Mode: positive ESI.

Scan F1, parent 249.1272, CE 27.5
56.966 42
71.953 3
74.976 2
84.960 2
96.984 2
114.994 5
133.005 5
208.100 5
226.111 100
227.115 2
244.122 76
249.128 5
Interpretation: Reads as calcium adduct ion (CaC12H21N2O+). Estimated probability 0.69.

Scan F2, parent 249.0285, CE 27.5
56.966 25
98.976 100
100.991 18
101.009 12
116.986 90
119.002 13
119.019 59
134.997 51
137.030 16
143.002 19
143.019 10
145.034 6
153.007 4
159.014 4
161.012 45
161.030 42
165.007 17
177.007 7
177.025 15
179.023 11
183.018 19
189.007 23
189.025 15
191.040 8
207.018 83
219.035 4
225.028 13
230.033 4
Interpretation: Reads as calcium adduct ion (CaC7H13O7+). Estimated probability 0.71.

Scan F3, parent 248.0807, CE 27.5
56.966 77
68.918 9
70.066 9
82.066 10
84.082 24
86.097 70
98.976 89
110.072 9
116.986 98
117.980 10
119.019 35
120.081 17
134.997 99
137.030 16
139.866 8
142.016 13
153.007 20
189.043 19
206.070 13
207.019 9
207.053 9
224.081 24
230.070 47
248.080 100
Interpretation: Reads as calcium adduct ion (CaC8H18NO5+). Estimated probability 0.68.

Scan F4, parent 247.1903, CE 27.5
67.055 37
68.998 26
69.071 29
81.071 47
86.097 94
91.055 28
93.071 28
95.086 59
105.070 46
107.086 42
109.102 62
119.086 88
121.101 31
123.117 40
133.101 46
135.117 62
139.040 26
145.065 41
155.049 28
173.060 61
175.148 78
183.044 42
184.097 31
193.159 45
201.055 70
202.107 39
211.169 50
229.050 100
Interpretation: Losses from the precursor: 2 H2O to 211.169, 3 H2O to 193.159. Formula: undetermined. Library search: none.

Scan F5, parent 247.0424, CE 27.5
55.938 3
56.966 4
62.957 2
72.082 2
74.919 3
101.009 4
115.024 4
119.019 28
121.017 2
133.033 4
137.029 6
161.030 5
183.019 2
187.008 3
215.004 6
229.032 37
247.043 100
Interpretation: C7H12NaO8+; most likely C7H12O8 as [M+Na]+. No structure assigned.

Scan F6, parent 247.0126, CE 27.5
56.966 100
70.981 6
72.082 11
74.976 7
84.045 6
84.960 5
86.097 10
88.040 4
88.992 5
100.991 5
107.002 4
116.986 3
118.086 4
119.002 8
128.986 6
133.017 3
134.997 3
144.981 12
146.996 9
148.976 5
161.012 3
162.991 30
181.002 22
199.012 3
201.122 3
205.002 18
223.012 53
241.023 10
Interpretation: Reads as calcium adduct ion (CaC7H11O7+). Estimated probability 0.93.

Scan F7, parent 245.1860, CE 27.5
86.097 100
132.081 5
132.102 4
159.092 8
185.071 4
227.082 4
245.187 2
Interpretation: C12H25N2O3+; most likely C12H24N2O3 as [M+H]+. No structure assigned. Estimated probability 0.98.
Possible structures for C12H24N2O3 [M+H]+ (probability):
- Leucylleucine, CC(C)CC(N)C(=O)NC(CC(C)C)C(=O)O, p=30%
- H-Leu-Ile-OH, CCC(C)C(NC(=O)C(N)CC(C)C)C(=O)O, p=4%
- H-Ile-Leu-OH, CCC(C)C(N)C(=O)NC(CC(C)C)C(=O)O, p=3%
- none of these, p=63%
Annotated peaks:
- 86.097: C5H12N+
- 132.081: C9H10N+
- 245.187: C12H25N2O3+ (precursor)

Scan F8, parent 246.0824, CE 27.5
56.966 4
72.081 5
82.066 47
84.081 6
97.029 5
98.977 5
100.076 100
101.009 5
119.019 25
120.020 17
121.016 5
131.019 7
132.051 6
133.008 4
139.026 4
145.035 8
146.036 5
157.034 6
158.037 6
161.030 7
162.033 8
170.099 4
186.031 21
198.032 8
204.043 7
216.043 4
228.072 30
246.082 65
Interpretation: Losses from the precursor: H2O to 228.072. Formula: undetermined. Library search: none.

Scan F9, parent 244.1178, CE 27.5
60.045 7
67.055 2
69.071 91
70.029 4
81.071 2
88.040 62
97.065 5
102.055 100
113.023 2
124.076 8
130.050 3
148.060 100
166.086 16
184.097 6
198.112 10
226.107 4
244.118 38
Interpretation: C11H18NO5+; most likely C11H17NO5 as [M+H]+. No structure assigned. Class: Carboxylic acids and derivatives. Estimated probability 0.76.
Annotated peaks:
- 60.045: C2H6NO+
- 69.071: C5H9+
- 88.040: C3H6NO2+
- 97.065: C6H9O+
- 102.055: C4H8NO2+
- 124.076: C7H10NO+
- 148.060: C5H10NO4+ (C6H8O lost)
- 166.086: C9H12NO2+ (C2H6O3 lost)
- 184.097: C9H14NO3+ (C2H4O2 lost)
- 198.112: C10H16NO3+ (CH2O2 lost)
- 244.118: C11H18NO5+ (precursor)

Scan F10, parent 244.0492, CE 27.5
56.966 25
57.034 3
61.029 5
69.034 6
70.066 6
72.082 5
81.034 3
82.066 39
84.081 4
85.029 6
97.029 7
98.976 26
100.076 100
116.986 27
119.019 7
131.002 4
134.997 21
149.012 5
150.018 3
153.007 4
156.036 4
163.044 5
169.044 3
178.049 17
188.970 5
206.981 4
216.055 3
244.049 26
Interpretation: Fragments with one fitting formula: 100.076 C5H10NO+, 97.029 C5H5O2+. Formula: undetermined. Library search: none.

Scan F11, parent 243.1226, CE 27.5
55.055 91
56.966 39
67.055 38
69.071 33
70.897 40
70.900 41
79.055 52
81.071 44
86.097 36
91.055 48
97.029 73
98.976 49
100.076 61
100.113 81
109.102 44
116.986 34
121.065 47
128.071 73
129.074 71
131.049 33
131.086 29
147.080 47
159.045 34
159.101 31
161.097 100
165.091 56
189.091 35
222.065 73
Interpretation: Losses from the precursor: 3 H2O to 189.091, C6H10O5 to 81.071. Fragments with one fitting formula: 165.091 C10H13O2+, 159.101 C8H15O3+, 121.065 C8H9O+, 100.113 C6H14N+, 100.076 C5H10NO+, 97.029 C5H5O2+, 86.097 C5H12N+. Formula: undetermined. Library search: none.

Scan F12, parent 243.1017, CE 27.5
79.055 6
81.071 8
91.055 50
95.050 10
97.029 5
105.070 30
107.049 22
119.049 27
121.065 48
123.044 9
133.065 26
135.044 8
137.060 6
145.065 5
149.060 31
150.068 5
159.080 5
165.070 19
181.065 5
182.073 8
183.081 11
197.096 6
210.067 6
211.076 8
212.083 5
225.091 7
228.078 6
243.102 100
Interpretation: Likely Pinostilbene, COc1cc(O)cc(C=Cc2ccc(O)cc2)c1 or a close isomer (C15H14O3, [M+H]+). Estimated probability 0.77.
Possible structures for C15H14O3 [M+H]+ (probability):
- Pinostilbene, COc1cc(O)cc(C=Cc2ccc(O)cc2)c1, p=36%
- 3-[2-(2-hydroxyphenyl)ethenyl]-5-methoxyphenol, COc1cc(O)cc(C=Cc2ccccc2O)c1, p=11%
- Desoxyrhapontigenin, COc1ccc(C=Cc2cc(O)cc(O)c2)cc1, p=5%
- 3-[(E)-2-(3-hydroxyphenyl)ethenyl]-5-methoxyphenol, COc1cc(O)cc(C=Cc2cccc(O)c2)c1, p=3%
- none of these, p=45%
Annotated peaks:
- 79.055: C6H7+
- 81.071: C6H9+
- 91.055: C7H7+
- 95.050: C6H7O+
- 97.029: C5H5O2+
- 105.070: C8H9+
- 107.049: C7H7O+
- 119.049: C8H7O+
- 121.065: C8H9O+
- 123.044: C7H7O2+
- 133.065: C9H9O+
- 135.044: C8H7O2+
- 137.060: C8H9O2+
- 145.065: C10H9O+ (C5H6O2 lost)
- 149.060: C9H9O2+ (C6H6O lost)
- 150.068: C9H10O2+•
- 159.080: C11H11O+ (C4H4O2 lost)
- 165.070: C13H9+ (C2H6O3 lost)
- 181.065: C13H9O+ (C2H6O2 lost)
- 182.073: C13H10O+•
- 183.081: C13H11O+ (C2H4O2 lost)
- 197.096: C14H13O+ (CH2O2 lost)
- 210.067: C14H10O2+•
- 211.076: C14H11O2+ (CH4O lost)
- 212.083: C14H12O2+•
- 225.091: C15H13O2+ (H2O lost)
- 228.078: C14H12O3+•
- 243.102: C15H15O3+ (precursor)

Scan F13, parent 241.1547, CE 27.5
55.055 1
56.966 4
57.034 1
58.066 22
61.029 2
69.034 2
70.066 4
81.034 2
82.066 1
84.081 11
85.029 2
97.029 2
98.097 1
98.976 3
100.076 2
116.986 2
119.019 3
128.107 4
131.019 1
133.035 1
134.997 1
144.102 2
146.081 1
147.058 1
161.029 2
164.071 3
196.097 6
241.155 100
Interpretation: Best ion formula, uncertain: C12H21N2O3+. Estimated probability 0.85.
Annotated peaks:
- 55.055: C4H7+
- 57.034: C3H5O+
- 58.066: C3H8N+
- 61.029: C2H5O2+
- 69.034: C4H5O+
- 70.066: C4H8N+
- 81.034: C5H5O+
- 82.066: C5H8N+
- 84.081: C5H10N+
- 85.029: C4H5O2+
- 97.029: C5H5O2+
- 98.097: C6H12N+
- 100.076: C5H10NO+
- 128.107: C7H14NO+
- 144.102: C7H14NO2+ (C5H7NO lost)
- 146.081: C6H12NO3+ (C6H9N lost)
- 164.071: C9H10NO2+ (C3H11NO lost)
- 196.097: C10H14NO3+ (C2H7N lost)
- 241.155: C12H21N2O3+ (precursor)

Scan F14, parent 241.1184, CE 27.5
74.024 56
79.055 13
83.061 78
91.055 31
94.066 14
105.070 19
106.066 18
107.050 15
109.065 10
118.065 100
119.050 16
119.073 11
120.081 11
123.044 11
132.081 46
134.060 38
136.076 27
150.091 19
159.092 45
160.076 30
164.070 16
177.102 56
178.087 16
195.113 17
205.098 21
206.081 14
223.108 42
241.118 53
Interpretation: C11H17N2O4+; most likely C11H16N2O4 as [M+H]+. No structure assigned. Class: Carboxylic acids and derivatives. Estimated probability 0.81.
Annotated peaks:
- 74.024: C2H4NO2+
- 79.055: C6H7+
- 83.061: C4H7N2+
- 91.055: C7H7+
- 94.066: C6H8N+
- 105.070: C8H9+
- 106.066: C7H8N+
- 107.050: C7H7O+
- 109.065: C7H9O+
- 118.065: C8H8N+
- 119.050: C8H7O+
- 119.073: C8H9N+•
- 120.081: C8H10N+
- 123.044: C7H7O2+
- 132.081: C9H10N+
- 134.060: C8H8NO+
- 136.076: C8H10NO+
- 150.091: C9H12NO+ (C2H5NO3 lost)
- 159.092: C10H11N2+ (CH6O4 lost)
- 160.076: C10H10NO+ (CH7NO3 lost)
- 164.070: C9H10NO2+ (C2H7NO2 lost)
- 177.102: C10H13N2O+ (CH2O2 + H2O lost)
- 178.087: C10H12NO2+ (CH5NO2 lost)
- 195.113: C10H15N2O2+ (CH2O2 lost)
- 205.098: C11H13N2O2+ (2 H2O lost)
- 206.081: C11H12NO3+ (H2O + NH3 lost)
- 223.108: C11H15N2O3+ (H2O lost)
- 241.118: C11H17N2O4+ (precursor)

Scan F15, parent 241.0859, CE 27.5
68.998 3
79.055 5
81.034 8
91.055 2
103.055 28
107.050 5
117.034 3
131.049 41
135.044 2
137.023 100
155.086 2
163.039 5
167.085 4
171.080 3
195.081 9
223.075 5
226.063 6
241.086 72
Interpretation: Likely 7-Hydroxyflavanone, O=C1CC(c2ccccc2)Oc2cc(O)ccc21 or a close isomer (C15H12O3, [M+H]+). Class: Flavonoids. Estimated probability 0.70.
Possible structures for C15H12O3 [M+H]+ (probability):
- 7-Hydroxyflavanone, O=C1CC(c2ccccc2)Oc2cc(O)ccc21, p=28%
- 6-Hydroxyflavanone, O=C1CC(c2ccccc2)Oc2ccc(O)cc21, p=12%
- 2',4'-Dihydroxychalcone, O=C(C=Cc1ccccc1)c1ccc(O)cc1O, p=8%
- none of these, p=52%
Annotated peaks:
- 79.055: C6H7+
- 81.034: C5H5O+
- 103.055: C8H7+
- 107.050: C7H7O+
- 131.049: C9H7O+
- 137.023: C7H5O3+
- 163.039: C9H7O3+ (C6H6 lost)
- 167.085: C13H11+ (C2H2O3 lost)
- 195.081: C14H11O+ (CH2O2 lost)
- 223.075: C15H11O2+ (H2O lost)
- 241.086: C15H13O3+ (precursor)

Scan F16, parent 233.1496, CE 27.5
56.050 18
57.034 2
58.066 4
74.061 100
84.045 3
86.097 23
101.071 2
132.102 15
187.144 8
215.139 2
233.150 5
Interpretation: C10H21N2O4+; most likely C10H20N2O4 as [M+H]+. No structure assigned. Estimated probability 0.99.
Possible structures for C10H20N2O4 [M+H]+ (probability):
- Threonylleucine, CC(C)CC(NC(=O)C(N)C(C)O)C(=O)O, p=30%
- Thr-Ile, CCC(C)C(NC(=O)C(N)C(C)O)C(=O)O, p=10%
- none of these, p=60%
Annotated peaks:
- 56.050: C3H6N+
- 74.061: C3H8NO+
- 86.097: C5H12N+
- 132.102: C6H14NO2+
- 187.144: C9H19N2O2+ (CH2O2 lost)
- 233.150: C10H21N2O4+ (precursor)

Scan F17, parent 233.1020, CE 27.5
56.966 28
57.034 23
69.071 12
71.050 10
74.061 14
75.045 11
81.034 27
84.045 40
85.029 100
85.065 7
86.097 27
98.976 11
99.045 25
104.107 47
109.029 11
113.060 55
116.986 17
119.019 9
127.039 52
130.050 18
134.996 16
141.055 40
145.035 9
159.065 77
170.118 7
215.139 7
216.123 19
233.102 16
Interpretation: Fragments with one fitting formula: 170.118 C9H16NO2+, 159.065 C7H11O4+, 141.055 C7H9O3+, 127.039 C6H7O3+, 113.060 C6H9O2+, 99.045 C5H7O2+. Formula: undetermined. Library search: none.

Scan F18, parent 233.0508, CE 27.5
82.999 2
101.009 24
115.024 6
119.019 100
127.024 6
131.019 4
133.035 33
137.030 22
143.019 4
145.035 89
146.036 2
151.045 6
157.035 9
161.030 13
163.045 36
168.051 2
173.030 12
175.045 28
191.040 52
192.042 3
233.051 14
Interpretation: Losses from the precursor: C2H2O to 191.040, C2H4O2 to 173.030, C5H8O4 to 101.009. Formula: undetermined. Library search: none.

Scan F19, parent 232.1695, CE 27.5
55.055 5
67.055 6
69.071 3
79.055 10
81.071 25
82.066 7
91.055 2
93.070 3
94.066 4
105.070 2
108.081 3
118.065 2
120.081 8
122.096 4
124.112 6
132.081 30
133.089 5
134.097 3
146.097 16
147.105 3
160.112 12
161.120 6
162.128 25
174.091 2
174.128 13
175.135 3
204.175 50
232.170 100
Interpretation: C15H22NO+; most likely C15H21NO as [M+H]+. No structure assigned. Estimated probability 0.86.
Annotated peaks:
- 55.055: C4H7+
- 67.055: C5H7+
- 69.071: C5H9+
- 79.055: C6H7+
- 81.071: C6H9+
- 82.066: C5H8N+
- 91.055: C7H7+
- 93.070: C7H9+
- 94.066: C6H8N+
- 105.070: C8H9+
- 108.081: C7H10N+
- 118.065: C8H8N+
- 120.081: C8H10N+
- 122.096: C8H12N+
- 124.112: C8H14N+
- 132.081: C9H10N+
- 134.097: C9H12N+ (C6H10O lost)
- 146.097: C10H12N+ (C5H10O lost)
- 160.112: C11H14N+ (C4H8O lost)
- 161.120: C11H15N+•
- 162.128: C11H16N+ (C4H6O lost)
- 174.091: C11H12NO+ (C4H10 lost)
- 174.128: C12H16N+ (C3H6O lost)
- 204.175: C14H22N+ (CO lost)
- 232.170: C15H22NO+ (precursor)

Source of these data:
Source given for the study: Indigofera bungeana
MS platform: Q Exactive
Data set: Reference metabolome of Indigofera bungeana, several tissues, redundant spectra removed
